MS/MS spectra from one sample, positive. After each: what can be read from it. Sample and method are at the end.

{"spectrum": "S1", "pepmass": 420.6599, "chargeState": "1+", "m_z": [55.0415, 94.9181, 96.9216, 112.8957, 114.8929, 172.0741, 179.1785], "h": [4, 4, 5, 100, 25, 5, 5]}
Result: Likely inorganic or metal-containing ion. A better scan would help confirm this. tR 98 s.

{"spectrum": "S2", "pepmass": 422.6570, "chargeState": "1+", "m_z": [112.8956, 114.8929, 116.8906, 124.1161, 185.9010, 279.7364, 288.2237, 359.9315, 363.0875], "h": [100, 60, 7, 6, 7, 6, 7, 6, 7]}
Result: Likely inorganic or metal-containing ion. tR 103 s.

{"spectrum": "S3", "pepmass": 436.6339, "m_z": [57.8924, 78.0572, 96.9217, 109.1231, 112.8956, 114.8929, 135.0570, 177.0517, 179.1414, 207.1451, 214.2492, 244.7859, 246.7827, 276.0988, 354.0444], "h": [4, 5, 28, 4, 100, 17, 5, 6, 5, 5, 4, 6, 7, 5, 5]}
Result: Likely inorganic or metal-containing ion. tR 108 s.

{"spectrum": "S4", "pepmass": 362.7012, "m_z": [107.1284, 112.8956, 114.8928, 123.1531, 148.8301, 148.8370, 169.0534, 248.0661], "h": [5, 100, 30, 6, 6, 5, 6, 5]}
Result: Likely inorganic or metal-containing ion. tR 113 s.

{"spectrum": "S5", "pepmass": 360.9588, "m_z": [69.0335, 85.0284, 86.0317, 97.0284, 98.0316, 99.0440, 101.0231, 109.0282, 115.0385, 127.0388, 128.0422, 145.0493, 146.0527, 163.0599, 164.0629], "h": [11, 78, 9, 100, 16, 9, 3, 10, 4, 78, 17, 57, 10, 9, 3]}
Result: By mass alone: 127.0388 C6H7O3+, 109.0282 C6H5O2+, 99.0440 C5H7O2+, 97.0284 C5H5O2+, 85.0284 C4H5O2+, 69.0335 C4H5O+. Ranked ion formulas (unconfirmed): C12H11BrClN2O4+ (71% of fragment height). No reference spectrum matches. tR 372 s.

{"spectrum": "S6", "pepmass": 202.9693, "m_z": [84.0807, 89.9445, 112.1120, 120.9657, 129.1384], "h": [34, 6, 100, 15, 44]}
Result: Formula: undetermined. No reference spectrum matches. tR 373 s.

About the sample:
Mass spectrometer: Thermo Fusion
Method: positive ion mode
Material: metabolite standards
Run type: standard
Dataset: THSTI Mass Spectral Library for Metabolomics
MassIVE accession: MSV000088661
